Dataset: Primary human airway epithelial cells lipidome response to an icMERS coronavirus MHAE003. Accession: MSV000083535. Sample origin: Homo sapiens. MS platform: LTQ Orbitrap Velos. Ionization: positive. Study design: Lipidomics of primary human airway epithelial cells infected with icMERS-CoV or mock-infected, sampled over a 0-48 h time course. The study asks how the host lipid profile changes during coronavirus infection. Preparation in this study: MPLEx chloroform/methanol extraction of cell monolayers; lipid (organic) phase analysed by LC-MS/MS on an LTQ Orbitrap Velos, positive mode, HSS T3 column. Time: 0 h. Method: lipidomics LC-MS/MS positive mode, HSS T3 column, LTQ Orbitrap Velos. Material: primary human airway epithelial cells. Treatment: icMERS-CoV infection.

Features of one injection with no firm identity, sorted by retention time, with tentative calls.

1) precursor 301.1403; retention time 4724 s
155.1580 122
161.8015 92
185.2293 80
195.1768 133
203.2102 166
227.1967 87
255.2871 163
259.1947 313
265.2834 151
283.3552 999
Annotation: Ion formula probably C16H22NaO4+.

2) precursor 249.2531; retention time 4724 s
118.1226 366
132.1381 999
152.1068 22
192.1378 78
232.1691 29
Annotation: Fragments with one fitting formula: 132.1381 C7H18NO+, 118.1226 C6H16NO+.

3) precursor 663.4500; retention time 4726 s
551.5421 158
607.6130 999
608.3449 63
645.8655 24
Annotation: The ion is C42H64O4P+. A better scan would help confirm this. Some main peaks are unassigned, so the spectrum may be mixed.

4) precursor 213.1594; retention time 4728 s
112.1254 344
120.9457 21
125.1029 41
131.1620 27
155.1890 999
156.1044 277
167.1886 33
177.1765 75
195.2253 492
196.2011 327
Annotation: The ion is C11H21N2O2+. A better scan would help confirm this. Some main peaks are unassigned, so the spectrum may be mixed.

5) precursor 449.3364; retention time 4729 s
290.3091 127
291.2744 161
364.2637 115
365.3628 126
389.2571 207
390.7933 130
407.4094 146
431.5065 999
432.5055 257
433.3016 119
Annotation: Ion formula probably C26H45N2O4+. A better scan would help confirm this.

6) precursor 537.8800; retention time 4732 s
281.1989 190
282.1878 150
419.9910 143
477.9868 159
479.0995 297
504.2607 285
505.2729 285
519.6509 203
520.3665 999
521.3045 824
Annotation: Likely inorganic or metal-containing ion. A better scan would help confirm this. Confidence 0.78.

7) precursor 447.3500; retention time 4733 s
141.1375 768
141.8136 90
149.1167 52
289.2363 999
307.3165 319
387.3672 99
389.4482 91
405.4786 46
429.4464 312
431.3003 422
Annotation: Fragments with one fitting formula: 149.1167 C7H17O3+, 141.1375 C8H17N2+.

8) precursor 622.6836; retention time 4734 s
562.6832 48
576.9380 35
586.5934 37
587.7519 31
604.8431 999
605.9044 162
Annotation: Ion formula probably C42H88NO+. A better scan would help confirm this.

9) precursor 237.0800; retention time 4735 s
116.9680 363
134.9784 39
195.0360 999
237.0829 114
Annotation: Probably not a sample metabolite as such: calcium adduct ion, CaC8H21O3S+. Confidence 0.93.

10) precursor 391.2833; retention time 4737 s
113.1495 336
149.1165 999 C7H17O3+
167.0858 190 C13H11+
260.7065 58
279.2690 968 C19H35O+
280.2055 51
331.3321 25
373.3817 70
Annotation: Ion formula probably C24H39O4+. A better scan would help confirm this. Confidence 0.72.

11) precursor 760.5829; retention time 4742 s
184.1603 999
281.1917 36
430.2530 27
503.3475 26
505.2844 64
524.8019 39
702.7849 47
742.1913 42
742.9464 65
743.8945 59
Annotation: The ion is C42H83NO8P+. A better scan would help confirm this. Some main peaks are unassigned, so the spectrum may be mixed.

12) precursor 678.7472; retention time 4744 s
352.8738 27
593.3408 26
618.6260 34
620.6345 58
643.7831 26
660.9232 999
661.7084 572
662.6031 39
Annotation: Likely inorganic or metal-containing ion. Confidence 0.80.

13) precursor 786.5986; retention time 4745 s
184.1255 999
184.9993 87 C7H6O4P+
645.9230 30
701.4008 60
727.1042 65
727.8472 42
728.8239 108
768.0741 131
768.9948 152
769.9950 84
Annotation: Ion formula probably C44H85NO8P+. Confidence 0.68.

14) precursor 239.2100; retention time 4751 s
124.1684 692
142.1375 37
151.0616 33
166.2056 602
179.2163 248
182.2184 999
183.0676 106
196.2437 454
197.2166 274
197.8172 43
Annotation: The ion is C14H27N2O+. A better scan would help confirm this. Some main peaks are unassigned, so the spectrum may be mixed.

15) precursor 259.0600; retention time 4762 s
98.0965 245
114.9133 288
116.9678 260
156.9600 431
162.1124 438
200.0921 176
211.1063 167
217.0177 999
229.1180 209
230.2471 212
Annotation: Fragments with one fitting formula: 98.0965 C6H12N+.

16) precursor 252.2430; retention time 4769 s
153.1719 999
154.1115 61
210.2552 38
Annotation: The ion is C15H30N3+. A better scan would help confirm this. Some main peaks are unassigned, so the spectrum may be mixed.

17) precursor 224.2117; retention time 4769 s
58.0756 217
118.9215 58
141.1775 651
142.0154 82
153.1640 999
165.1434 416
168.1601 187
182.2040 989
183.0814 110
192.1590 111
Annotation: The ion is C13H26N3+. A better scan would help confirm this.

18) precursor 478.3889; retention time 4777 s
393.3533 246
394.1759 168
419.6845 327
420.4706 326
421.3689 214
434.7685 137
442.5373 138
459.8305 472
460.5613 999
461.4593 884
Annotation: Ion formula probably C29H52NO4+. Some main peaks are unassigned, so the spectrum may be mixed.

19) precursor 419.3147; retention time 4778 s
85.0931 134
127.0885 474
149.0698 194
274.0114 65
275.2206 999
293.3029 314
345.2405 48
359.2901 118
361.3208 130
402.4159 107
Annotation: Ion formula probably C26H43O4+. A better scan would help confirm this.

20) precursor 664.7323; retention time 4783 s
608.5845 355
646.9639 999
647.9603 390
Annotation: Likely inorganic or metal-containing ion. A better scan would help confirm this. Confidence 0.75.

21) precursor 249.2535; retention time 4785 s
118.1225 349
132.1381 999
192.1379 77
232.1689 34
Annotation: Fragments with one fitting formula: 132.1381 C7H18NO+, 118.1225 C6H16NO+.

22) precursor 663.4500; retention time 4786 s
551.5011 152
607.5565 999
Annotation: The ion is C42H64O4P+. A better scan would help confirm this. Some main peaks are unassigned, so the spectrum may be mixed.

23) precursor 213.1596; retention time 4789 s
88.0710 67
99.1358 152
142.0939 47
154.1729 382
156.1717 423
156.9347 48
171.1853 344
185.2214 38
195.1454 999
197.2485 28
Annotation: Ion formula probably C11H21N2O2+. Some main peaks are unassigned, so the spectrum may be mixed.

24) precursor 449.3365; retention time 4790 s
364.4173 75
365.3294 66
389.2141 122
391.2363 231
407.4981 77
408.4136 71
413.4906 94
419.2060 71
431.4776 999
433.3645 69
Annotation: Ion formula probably C26H45N2O4+. A better scan would help confirm this. Some main peaks are unassigned, so the spectrum may be mixed.

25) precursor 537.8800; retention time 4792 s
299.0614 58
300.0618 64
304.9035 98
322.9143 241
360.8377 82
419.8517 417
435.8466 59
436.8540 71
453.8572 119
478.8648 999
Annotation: Likely inorganic or metal-containing ion. Confidence 0.80.

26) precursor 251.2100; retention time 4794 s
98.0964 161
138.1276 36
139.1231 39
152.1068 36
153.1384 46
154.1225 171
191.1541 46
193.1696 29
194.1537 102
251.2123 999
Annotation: Formula candidates: C15H27N2O+ (score 0.72, explains 92%). The first would be C15H26N2O as [M+H]+. Under C15H27N2O+: fragments: 194.1537 C12H20NO+, 193.1696 C12H21N2+, 191.1541 C12H19N2+, 154.1225 C9H16NO+, 153.1384 C9H17N2+, 152.1068 C9H14NO+, 139.1231 C8H15N2+, 138.1276 C9H16N+, 98.0964 C6H12N+.

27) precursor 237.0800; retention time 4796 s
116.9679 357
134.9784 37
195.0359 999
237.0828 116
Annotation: Probably not a sample metabolite as such: calcium adduct ion, CaC8H21O3S+. Confidence 0.93.

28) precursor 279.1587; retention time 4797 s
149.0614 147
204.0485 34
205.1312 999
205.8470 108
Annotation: Ion formula probably C16H23O4+. A better scan would help confirm this. Some main peaks are unassigned, so the spectrum may be mixed.

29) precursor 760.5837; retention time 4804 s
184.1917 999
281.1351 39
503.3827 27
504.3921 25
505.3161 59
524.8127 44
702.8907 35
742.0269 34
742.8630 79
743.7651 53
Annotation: Ion formula probably C42H83NO8P+. A better scan would help confirm this. Some main peaks are unassigned, so the spectrum may be mixed.

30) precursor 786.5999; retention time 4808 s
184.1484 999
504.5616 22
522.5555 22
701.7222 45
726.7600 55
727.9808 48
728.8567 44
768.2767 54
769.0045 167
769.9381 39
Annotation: Ion formula probably C44H85NO8P+. Some main peaks are unassigned, so the spectrum may be mixed.
